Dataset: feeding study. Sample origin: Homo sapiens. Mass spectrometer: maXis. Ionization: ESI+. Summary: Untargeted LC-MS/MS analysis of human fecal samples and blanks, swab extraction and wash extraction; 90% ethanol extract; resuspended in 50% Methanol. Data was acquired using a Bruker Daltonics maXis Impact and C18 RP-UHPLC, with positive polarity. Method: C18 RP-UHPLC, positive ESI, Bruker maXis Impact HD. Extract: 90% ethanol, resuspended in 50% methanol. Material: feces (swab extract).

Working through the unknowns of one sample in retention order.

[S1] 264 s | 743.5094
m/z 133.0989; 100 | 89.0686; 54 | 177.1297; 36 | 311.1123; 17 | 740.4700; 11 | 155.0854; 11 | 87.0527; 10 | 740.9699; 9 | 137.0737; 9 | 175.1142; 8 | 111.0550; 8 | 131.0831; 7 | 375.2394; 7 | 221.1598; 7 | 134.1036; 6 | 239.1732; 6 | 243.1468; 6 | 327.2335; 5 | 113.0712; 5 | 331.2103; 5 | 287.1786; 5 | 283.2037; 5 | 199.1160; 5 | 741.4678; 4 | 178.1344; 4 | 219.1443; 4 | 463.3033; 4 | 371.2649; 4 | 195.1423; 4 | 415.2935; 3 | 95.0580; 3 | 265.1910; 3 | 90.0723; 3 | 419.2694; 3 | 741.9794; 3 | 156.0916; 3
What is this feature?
Low-mass fragments fit 155.0854 C12H11+, 113.0712 C5H9N2O+, 111.0550 C5H7N2O+.

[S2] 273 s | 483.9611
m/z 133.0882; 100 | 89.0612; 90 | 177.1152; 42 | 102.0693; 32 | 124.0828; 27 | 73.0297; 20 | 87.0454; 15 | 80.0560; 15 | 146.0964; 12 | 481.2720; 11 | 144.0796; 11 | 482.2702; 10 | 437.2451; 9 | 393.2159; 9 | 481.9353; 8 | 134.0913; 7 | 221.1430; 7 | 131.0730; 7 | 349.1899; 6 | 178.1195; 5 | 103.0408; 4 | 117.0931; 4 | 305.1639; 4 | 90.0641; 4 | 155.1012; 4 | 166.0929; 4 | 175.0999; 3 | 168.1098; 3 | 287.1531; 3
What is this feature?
Low-mass fragments fit 146.0964 C10H12N+, 73.0297 C3H5O2+.

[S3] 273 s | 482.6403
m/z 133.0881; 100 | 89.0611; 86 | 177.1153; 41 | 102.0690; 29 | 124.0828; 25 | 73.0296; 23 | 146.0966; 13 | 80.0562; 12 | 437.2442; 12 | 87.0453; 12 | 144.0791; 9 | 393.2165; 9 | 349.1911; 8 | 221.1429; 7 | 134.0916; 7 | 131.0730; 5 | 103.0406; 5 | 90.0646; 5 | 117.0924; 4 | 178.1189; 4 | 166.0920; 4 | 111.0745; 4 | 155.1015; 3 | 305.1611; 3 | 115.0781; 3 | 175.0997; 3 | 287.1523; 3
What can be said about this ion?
Low-mass fragments fit 87.0453 C4H7O2+, 73.0296 C3H5O2+.

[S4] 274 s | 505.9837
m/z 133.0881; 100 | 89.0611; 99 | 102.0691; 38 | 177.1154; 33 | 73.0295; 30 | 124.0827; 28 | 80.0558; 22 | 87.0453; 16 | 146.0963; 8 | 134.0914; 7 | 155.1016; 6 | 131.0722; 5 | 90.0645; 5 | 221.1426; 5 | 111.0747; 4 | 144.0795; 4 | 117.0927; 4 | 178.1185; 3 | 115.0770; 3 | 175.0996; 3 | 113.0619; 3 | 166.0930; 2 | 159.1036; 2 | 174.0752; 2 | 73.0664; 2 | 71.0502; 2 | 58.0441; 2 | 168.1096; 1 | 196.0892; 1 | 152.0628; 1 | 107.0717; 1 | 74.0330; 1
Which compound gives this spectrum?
Low-mass fragments fit 146.0963 C10H12N+, 87.0453 C4H7O2+, 73.0295 C3H5O2+.

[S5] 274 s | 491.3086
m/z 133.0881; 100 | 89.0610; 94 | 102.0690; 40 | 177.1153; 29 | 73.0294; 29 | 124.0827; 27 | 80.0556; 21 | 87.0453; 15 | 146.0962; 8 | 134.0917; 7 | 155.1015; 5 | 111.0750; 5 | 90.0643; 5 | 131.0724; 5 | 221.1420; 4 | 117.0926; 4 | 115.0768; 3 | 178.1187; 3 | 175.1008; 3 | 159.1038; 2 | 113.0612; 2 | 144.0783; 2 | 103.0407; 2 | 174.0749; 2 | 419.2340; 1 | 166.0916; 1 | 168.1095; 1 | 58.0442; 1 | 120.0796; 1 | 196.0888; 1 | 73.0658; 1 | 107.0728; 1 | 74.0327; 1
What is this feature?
Low-mass fragments fit 146.0962 C10H12N+, 87.0453 C4H7O2+, 73.0294 C3H5O2+.

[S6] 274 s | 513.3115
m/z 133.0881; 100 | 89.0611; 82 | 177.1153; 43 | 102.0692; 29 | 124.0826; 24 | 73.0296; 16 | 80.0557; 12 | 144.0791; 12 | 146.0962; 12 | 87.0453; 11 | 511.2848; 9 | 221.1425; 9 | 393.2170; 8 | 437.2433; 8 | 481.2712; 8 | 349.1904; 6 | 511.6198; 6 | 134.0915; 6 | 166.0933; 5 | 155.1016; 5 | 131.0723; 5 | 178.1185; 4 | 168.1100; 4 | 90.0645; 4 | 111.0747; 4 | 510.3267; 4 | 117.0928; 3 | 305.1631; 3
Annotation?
Low-mass fragments fit 146.0962 C10H12N+, 87.0453 C4H7O2+, 73.0296 C3H5O2+.

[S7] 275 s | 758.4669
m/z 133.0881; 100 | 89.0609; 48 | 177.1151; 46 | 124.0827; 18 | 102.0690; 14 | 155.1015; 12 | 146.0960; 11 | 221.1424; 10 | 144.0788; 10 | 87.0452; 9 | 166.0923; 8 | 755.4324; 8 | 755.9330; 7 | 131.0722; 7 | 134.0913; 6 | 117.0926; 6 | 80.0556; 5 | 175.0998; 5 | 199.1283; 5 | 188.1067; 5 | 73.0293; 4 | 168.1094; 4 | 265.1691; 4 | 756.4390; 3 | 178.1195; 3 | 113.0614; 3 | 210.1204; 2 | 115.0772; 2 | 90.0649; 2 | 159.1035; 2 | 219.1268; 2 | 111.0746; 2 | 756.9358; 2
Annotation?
Low-mass fragments fit 146.0960 C10H12N+, 89.0609 C4H9O2+, 87.0452 C4H7O2+.

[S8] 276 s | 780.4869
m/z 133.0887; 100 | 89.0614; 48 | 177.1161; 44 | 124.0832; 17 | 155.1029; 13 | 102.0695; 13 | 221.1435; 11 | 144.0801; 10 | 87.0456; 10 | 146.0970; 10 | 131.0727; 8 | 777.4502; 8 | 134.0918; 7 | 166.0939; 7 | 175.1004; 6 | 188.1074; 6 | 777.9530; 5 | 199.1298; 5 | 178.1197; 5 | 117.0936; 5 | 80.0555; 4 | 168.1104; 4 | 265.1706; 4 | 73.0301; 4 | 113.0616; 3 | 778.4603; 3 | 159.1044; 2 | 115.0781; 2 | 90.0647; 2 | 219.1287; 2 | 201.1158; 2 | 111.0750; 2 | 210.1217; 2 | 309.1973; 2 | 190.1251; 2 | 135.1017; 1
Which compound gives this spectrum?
Best ion formula, uncertain: C35H74NO17+. The call may need more than this one scan.

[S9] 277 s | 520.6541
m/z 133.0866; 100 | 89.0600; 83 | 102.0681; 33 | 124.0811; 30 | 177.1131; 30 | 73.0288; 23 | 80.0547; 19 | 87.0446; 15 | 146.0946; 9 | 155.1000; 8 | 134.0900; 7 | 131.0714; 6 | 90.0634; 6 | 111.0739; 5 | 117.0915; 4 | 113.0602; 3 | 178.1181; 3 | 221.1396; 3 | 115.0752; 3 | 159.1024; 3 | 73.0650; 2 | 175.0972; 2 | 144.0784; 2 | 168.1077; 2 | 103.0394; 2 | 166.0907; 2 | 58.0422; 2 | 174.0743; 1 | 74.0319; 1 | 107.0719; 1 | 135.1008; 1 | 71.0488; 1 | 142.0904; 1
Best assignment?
Low-mass fragments fit 89.0600 C4H9O2+, 87.0446 C4H7O2+, 73.0288 C3H5O2+.

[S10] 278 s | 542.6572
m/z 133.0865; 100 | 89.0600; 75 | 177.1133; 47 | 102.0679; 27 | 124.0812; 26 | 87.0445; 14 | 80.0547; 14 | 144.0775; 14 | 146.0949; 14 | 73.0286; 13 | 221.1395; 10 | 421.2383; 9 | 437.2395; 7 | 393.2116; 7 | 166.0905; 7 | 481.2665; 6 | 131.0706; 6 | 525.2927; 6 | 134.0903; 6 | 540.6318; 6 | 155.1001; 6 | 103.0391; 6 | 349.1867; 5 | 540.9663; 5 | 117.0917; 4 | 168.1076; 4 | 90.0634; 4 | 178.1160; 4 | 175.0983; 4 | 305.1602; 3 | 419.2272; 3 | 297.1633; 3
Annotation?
Low-mass fragments fit 89.0600 C4H9O2+, 87.0445 C4H7O2+, 73.0286 C3H5O2+.

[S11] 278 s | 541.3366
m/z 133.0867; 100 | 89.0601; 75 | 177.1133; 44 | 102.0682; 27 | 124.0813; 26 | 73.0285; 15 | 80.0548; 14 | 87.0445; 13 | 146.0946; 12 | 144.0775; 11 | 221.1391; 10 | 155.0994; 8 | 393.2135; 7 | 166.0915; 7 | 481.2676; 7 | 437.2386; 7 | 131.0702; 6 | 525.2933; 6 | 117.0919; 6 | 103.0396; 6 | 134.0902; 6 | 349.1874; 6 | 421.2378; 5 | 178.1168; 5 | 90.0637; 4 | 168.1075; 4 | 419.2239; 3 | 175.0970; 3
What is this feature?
Low-mass fragments fit 117.0919 C6H13O2+, 89.0601 C4H9O2+, 87.0445 C4H7O2+, 73.0285 C3H5O2+.

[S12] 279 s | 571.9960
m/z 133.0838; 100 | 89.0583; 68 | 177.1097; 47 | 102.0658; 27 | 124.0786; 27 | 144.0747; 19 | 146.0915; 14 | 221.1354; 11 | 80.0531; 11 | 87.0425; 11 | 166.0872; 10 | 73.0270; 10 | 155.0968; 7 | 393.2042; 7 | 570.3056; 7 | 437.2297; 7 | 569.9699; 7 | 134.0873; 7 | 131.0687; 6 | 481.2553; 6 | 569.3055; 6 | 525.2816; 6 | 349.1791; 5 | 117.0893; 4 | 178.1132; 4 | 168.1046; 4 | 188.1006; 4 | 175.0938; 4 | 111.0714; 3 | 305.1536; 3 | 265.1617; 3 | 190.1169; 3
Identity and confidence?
Low-mass fragments fit 144.0747 C5H10N3O2+, 89.0583 C4H9O2+, 87.0425 C4H7O2+, 73.0270 C3H5O2+.

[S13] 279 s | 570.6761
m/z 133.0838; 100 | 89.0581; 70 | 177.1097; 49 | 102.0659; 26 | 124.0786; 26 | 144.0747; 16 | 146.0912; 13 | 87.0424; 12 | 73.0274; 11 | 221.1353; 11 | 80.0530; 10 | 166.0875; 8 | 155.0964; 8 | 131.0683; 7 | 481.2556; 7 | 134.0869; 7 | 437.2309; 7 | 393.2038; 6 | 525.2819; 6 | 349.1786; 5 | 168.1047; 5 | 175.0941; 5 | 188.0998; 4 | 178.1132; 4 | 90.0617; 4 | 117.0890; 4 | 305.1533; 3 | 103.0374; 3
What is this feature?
Low-mass fragments fit 144.0747 C5H10N3O2+, 89.0581 C4H9O2+, 87.0424 C4H7O2+, 73.0274 C3H5O2+.

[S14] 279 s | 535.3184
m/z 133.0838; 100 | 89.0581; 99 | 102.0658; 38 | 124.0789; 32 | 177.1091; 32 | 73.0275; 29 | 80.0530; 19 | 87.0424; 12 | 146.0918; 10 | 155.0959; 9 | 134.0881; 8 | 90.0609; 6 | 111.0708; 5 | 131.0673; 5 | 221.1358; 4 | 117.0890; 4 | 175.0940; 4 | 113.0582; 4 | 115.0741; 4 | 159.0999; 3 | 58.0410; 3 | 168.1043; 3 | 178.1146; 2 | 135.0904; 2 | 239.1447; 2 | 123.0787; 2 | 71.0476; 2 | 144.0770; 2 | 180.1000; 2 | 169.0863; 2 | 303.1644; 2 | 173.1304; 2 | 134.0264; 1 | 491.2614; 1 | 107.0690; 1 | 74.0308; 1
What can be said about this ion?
Low-mass fragments fit 89.0581 C4H9O2+, 87.0424 C4H7O2+, 73.0275 C3H5O2+.

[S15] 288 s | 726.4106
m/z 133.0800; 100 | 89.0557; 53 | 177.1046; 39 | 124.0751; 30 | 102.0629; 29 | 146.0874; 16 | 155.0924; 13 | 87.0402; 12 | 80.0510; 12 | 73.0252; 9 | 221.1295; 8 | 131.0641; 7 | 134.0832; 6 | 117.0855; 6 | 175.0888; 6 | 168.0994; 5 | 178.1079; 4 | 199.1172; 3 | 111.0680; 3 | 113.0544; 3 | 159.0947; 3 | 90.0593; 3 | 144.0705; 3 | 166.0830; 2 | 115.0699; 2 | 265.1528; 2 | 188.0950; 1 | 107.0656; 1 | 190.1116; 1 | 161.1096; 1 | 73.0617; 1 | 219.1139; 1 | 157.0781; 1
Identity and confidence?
Best ion formula, uncertain: C35H61NNaO13+. This ion alone may not settle the call. Much of the strong signal is not assigned to this ion.
